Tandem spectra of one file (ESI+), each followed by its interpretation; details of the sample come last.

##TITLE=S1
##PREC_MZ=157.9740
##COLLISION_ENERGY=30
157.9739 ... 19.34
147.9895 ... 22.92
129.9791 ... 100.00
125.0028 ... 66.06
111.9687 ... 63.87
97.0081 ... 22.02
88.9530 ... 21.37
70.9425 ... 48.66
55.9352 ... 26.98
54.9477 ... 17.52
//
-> Mass differences fit CO to 129.9791, CH2O2 to 111.9687. No formula scored well. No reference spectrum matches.

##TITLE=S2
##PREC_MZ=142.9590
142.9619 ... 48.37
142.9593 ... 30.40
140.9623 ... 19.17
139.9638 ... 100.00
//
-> Likely inorganic or metal-containing ion. This scan alone may not settle the call.

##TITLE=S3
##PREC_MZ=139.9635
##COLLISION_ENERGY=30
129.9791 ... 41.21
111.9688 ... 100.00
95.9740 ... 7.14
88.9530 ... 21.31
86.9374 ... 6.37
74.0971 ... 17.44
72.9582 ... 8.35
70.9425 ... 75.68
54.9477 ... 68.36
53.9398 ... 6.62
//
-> Likely inorganic or metal-containing ion.

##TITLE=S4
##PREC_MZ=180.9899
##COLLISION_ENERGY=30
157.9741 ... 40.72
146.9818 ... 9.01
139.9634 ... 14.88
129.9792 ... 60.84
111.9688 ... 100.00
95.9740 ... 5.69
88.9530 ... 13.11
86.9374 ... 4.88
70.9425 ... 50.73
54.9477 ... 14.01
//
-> Likely inorganic or metal-containing ion.

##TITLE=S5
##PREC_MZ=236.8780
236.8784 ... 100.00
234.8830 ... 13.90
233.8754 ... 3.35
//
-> Likely inorganic or metal-containing ion. This scan alone may not settle the call.

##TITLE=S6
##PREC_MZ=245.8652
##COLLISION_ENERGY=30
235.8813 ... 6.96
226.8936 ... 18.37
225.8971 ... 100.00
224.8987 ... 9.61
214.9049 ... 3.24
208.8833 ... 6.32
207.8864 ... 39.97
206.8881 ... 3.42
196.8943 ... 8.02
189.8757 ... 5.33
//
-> Likely inorganic or metal-containing ion.

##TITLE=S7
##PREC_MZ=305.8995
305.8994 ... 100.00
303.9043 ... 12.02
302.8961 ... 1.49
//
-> Likely inorganic or metal-containing ion. This scan alone may not settle the call.

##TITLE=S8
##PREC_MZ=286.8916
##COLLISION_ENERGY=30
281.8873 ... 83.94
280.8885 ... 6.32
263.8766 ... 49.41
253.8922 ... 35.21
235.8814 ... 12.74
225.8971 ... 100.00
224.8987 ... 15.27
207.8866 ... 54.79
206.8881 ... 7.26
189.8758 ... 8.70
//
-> Likely inorganic or metal-containing ion.

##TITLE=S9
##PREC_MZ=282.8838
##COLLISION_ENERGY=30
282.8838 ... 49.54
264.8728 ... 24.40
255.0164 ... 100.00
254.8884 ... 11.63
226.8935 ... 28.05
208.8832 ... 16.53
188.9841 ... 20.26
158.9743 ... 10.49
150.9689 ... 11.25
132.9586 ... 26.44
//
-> Likely inorganic or metal-containing ion.

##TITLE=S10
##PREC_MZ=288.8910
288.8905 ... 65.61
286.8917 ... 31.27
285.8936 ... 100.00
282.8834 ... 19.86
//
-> Likely inorganic or metal-containing ion. This scan alone may not settle the call.

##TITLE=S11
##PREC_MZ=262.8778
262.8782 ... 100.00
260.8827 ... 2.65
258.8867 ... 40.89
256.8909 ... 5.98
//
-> Likely inorganic or metal-containing ion. This scan alone may not settle the call.

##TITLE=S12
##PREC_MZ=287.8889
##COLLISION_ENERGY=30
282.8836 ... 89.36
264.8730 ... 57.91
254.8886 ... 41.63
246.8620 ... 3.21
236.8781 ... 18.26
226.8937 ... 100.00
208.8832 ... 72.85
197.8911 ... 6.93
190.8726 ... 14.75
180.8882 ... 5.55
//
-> Likely inorganic or metal-containing ion.

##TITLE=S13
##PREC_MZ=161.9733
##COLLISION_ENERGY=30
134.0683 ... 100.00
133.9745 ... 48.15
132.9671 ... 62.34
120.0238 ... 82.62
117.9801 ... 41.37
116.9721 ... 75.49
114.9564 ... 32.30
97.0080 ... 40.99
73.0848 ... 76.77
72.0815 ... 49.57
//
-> No formula scored well. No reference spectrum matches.

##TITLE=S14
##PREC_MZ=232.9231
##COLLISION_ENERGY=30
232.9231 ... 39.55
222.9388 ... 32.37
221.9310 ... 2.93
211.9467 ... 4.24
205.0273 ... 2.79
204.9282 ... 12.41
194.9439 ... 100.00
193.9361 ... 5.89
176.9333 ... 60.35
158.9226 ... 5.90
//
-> Likely inorganic or metal-containing ion.

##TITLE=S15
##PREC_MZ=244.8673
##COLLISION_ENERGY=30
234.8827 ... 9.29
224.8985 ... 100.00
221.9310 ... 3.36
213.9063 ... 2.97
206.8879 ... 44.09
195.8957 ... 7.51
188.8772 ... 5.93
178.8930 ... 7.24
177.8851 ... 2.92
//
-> Likely inorganic or metal-containing ion.

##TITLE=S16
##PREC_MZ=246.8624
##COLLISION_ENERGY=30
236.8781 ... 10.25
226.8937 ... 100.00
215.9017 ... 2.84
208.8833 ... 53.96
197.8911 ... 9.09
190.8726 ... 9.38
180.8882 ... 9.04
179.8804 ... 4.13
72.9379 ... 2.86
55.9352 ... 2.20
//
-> Likely inorganic or metal-containing ion.

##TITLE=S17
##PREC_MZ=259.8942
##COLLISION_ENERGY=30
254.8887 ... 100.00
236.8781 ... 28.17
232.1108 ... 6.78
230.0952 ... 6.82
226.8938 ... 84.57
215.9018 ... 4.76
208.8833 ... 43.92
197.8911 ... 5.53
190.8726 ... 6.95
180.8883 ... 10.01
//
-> Likely inorganic or metal-containing ion.

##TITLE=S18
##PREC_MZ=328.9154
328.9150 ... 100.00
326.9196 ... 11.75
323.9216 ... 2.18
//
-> Likely inorganic or metal-containing ion. This scan alone may not settle the call.

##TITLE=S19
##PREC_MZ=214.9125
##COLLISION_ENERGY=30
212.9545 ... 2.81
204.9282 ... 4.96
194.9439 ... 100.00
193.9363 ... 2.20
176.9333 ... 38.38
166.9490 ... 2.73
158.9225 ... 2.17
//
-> Likely inorganic or metal-containing ion.

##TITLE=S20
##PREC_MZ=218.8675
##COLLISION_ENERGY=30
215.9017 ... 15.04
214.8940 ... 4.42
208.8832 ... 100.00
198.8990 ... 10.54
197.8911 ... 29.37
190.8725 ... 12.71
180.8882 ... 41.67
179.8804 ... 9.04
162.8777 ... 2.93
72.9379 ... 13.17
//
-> Likely inorganic or metal-containing ion.

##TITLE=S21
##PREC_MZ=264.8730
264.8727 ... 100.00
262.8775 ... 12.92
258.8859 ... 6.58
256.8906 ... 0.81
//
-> Likely inorganic or metal-containing ion. This scan alone may not settle the call.

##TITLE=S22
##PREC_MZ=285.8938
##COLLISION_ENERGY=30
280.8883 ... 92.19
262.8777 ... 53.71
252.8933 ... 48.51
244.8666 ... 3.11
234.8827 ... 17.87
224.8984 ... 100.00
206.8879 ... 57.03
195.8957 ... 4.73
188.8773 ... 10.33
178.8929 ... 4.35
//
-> Likely inorganic or metal-containing ion.

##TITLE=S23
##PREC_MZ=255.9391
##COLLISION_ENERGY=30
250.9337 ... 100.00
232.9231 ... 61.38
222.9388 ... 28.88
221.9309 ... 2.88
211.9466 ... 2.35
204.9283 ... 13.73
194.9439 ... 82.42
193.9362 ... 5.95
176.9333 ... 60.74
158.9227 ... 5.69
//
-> Likely inorganic or metal-containing ion.

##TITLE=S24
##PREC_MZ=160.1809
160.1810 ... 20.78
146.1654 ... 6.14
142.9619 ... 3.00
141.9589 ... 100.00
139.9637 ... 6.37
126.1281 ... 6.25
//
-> The ion is C8H22N3+. This scan alone may not settle the call. Some main peaks are unassigned, so the spectrum may be mixed.

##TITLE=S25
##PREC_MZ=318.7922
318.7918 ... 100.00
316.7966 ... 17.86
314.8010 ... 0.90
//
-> Likely inorganic or metal-containing ion. This scan alone may not settle the call.

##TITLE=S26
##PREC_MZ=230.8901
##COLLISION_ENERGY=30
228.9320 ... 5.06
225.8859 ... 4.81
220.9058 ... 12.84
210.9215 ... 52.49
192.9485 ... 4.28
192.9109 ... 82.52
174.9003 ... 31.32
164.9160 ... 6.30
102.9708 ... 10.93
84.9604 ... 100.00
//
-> Likely inorganic or metal-containing ion.

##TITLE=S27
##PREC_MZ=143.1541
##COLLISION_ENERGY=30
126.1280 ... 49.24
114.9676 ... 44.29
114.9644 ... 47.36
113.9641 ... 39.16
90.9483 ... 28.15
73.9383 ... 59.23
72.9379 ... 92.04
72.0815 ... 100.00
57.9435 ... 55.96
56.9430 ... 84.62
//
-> Tentative composition C8H19N2+. Some main peaks are unassigned, so the spectrum may be mixed.

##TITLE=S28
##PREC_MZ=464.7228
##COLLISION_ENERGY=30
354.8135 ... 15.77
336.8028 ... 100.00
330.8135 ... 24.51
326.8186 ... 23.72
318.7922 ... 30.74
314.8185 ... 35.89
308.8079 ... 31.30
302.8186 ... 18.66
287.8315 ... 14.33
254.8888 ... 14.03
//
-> Likely inorganic or metal-containing ion.

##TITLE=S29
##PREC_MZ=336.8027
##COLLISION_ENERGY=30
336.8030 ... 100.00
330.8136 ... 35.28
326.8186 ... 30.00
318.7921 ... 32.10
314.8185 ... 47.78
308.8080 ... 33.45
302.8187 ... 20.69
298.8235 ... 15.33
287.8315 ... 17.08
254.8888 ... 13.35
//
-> Likely inorganic or metal-containing ion.

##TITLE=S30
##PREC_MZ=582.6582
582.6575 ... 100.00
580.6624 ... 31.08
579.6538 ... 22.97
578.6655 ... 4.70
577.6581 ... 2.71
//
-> Likely inorganic or metal-containing ion.

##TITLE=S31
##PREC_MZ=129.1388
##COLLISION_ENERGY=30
129.1388 ... 32.64 "C7H17N2+ precursor"
112.1125 ... 100.00 "C7H14N+ (loss of NH3)"
105.0037 ... 10.24
86.9933 ... 7.68
84.0814 ... 35.38 "C5H10N+ (loss of C2H7N)"
84.0451 ... 5.57
72.0815 ... 23.11 "C4H10N+ (loss of C3H7N)"
68.9829 ... 5.71
58.0659 ... 14.23 "C3H8N+ (loss of C4H9N)"
55.9352 ... 5.22
//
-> Likely formula C7H16N2 ([M+H]+, ion C7H17N2+).
Possible structures for C7H16N2 [M+H]+ (probability): 3-pyrrolidin-1-ylpropan-1-amine, NCCCN1CCCC1 23%; other 77%

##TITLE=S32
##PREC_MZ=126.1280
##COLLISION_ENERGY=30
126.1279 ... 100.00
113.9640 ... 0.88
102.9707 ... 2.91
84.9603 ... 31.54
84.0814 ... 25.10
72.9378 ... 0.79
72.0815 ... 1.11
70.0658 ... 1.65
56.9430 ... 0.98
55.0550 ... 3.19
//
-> The ion is C8H16N+. May be an in-source fragment.

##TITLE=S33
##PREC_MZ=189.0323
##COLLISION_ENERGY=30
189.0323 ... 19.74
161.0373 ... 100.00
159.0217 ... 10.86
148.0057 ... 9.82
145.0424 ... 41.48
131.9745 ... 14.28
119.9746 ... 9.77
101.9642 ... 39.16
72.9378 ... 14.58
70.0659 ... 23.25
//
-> Probably not a sample metabolite as such: iron adduct ion, FeC5H13N2O2+.

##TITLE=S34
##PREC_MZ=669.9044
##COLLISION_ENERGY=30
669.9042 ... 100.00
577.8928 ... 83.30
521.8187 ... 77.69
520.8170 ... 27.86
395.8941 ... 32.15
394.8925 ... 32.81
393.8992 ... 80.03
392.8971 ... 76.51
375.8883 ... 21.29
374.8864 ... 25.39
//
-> Likely inorganic or metal-containing ion.
